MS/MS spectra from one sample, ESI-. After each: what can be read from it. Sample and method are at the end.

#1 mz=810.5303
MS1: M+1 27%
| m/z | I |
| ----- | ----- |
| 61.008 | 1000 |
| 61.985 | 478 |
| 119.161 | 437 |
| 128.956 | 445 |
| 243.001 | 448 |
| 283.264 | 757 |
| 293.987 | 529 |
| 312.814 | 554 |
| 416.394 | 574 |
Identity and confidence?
Tentative composition C44H77NO10P-. RT = 1023 s

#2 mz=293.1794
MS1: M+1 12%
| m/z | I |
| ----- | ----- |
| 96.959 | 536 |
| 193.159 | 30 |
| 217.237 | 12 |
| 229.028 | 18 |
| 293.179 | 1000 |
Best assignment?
C14H29O4S-; most likely C14H30O4S as [M-H]-. No structure assigned. RT = 1025 s

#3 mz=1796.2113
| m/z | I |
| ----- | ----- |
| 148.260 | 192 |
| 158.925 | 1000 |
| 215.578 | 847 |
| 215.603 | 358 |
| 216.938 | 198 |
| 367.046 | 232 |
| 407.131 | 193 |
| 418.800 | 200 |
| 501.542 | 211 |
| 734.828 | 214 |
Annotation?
Tentative composition C94H177N2O25P2-. Much of the strong signal is not assigned to this ion. RT = 1027 s

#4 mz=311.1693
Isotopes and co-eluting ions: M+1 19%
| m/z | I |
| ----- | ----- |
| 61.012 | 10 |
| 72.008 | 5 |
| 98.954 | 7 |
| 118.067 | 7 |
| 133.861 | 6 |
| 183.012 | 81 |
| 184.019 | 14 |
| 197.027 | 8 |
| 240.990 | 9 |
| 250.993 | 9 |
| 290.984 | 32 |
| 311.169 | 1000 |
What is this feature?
Composition C17H27O3S-; not identified further. RT = 1029 s

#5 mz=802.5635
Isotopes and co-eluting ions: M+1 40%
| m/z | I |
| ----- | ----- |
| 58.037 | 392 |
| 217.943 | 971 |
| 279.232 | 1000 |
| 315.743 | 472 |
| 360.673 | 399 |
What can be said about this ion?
Tentative composition C43H81NO10P-. This scan alone may not settle the call. Much of the strong signal is not assigned to this ion. RT = 1030 s

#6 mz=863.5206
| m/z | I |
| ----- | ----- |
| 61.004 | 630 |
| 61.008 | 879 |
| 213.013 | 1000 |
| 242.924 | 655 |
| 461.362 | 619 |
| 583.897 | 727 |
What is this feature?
Tentative composition C47H75O14-. This scan alone may not settle the call. The spectrum may be mixed. RT = 1034 s

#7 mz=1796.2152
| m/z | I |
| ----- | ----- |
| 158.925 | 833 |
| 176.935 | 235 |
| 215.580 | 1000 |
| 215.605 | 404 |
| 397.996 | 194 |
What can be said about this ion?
Tentative composition C94H177N2O25P2-. Much of the strong signal is not assigned to this ion. RT = 1039 s

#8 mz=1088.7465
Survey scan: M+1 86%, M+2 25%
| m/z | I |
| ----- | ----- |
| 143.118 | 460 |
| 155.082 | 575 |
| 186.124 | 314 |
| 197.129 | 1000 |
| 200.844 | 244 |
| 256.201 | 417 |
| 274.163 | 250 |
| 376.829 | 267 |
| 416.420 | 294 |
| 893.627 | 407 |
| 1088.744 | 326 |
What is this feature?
Tentative composition C55H98N11O11-. This scan alone may not settle the call. RT = 1040 s.
Chance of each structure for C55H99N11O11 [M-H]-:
CCC1NC(=O)CN(C)C(=O)C(C(C)C)N(C)C(=O)C(CC(C)C)N(C)C(=O)C(CC(C)C)N(C)C(=O)C(C)NC(=O)C(C)NC(=O)C(CC(C)C)N(C)C(=O)C(C(C)C)NC(=O)C(CC(C)C)N(C)C(=O)CN(C)C1=O (0.18)
none of these (0.82)
Peak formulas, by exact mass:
155.082 C5H9N5O-•
197.129 C8H15N5O-•
256.201 C9H22N9-
274.163 C9H20N7O3-
416.420 C20H50N9-
1088.744 precursor

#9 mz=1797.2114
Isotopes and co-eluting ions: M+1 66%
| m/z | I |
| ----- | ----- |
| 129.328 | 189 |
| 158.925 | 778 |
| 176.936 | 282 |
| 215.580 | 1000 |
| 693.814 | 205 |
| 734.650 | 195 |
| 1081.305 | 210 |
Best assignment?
Tentative composition C94H177N2O25P2-. The selected precursor is its M+1 isotope peak. RT = 1050 s

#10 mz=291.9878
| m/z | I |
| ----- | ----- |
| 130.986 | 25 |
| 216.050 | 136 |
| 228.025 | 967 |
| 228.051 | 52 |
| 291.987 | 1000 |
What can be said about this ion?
Composition C8H4F6NO2S-; not identified further. This scan alone may not settle the call. RT = 1050 s

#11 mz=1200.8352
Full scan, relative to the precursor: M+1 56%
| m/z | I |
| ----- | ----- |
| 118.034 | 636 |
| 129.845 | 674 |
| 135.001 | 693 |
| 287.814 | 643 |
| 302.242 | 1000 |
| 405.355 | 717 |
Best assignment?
Tentative composition C62H110N11O12-. Much of the strong signal is not assigned to this ion. RT = 1051 s

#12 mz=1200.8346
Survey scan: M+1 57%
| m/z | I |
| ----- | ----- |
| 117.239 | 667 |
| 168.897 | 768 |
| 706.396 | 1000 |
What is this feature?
Tentative composition C62H110N11O12-. This scan alone may not settle the call. Much of the strong signal is not assigned to this ion. RT = 1064 s

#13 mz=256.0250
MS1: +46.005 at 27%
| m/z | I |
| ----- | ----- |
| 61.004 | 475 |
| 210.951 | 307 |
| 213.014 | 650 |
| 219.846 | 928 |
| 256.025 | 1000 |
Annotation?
Likely inorganic or metal-containing ion. This scan alone may not settle the call. RT = 1081 s

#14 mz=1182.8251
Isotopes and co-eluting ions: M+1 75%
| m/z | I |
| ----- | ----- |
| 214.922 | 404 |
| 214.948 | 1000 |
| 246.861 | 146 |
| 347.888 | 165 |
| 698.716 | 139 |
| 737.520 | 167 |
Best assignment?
Tentative composition C62H108N11O11-. This ion alone may not settle the call. Much of the strong signal is not assigned to this ion. RT = 1082 s

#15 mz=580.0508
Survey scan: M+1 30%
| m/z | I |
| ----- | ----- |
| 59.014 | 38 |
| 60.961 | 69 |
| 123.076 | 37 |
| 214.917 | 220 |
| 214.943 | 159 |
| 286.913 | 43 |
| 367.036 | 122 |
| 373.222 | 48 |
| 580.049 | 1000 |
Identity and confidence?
Likely inorganic or metal-containing ion. RT = 1082 s

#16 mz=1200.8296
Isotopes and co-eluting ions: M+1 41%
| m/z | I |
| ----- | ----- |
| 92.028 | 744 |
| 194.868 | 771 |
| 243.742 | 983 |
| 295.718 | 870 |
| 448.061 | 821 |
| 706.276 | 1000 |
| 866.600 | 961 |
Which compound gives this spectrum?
Tentative composition C62H110N11O12-. This scan alone may not settle the call. RT = 1088 s

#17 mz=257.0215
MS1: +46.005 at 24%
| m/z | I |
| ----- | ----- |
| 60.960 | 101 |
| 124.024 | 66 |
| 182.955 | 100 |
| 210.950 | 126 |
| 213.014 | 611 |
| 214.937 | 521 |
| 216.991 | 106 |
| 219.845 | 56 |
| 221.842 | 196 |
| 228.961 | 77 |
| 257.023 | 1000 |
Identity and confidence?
Reads as nickel adduct ion (NiC6H16N2O3Cl-). This scan alone may not settle the call. RT = 1094 s

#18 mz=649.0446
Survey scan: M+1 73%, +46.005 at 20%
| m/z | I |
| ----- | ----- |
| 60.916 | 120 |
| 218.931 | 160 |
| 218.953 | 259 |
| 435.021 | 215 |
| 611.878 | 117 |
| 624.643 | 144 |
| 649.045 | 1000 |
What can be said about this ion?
Likely inorganic or metal-containing ion. RT = 1099 s

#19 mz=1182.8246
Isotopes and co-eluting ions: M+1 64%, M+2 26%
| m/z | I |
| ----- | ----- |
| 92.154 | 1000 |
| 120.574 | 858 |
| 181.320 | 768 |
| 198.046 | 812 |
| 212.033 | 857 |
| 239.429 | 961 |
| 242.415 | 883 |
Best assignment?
Tentative composition C62H108N11O11-. This ion alone may not settle the call. Much of the strong signal is not assigned to this ion. RT = 1104 s

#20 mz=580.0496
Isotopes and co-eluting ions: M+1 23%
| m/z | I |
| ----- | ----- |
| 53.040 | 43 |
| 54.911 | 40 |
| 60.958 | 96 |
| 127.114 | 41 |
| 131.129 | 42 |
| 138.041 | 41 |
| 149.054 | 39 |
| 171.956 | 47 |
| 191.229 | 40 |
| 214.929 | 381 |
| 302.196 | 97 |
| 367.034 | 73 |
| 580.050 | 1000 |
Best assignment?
Likely inorganic or metal-containing ion. This scan alone may not settle the call. RT = 1106 s

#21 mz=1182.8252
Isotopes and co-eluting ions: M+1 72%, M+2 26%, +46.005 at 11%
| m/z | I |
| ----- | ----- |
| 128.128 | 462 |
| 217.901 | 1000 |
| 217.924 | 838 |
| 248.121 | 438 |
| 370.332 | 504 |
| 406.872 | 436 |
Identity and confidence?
Tentative composition C62H108N11O11-. This ion alone may not settle the call. Much of the strong signal is not assigned to this ion. RT = 1115 s

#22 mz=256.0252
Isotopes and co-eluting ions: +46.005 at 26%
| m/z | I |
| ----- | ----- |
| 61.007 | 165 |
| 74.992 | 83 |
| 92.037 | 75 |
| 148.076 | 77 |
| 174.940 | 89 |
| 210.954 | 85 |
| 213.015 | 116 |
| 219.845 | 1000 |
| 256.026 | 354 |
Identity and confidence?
Likely inorganic or metal-containing ion. This scan alone may not settle the call. RT = 1115 s

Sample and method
Species: Mus musculus
Acquired on: Thermo Q Exactive HF-X Orbitrap
Preparation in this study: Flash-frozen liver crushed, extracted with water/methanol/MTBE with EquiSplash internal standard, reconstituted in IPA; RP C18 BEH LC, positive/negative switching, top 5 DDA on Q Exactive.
Genotype: p53 K316P mutant
Extract: water/methanol/MTBE liquid-liquid partition
Method: reversed phase C18 lipidomics, positive/negative switching
Strain: C57BL/6J
Material: liver
Project: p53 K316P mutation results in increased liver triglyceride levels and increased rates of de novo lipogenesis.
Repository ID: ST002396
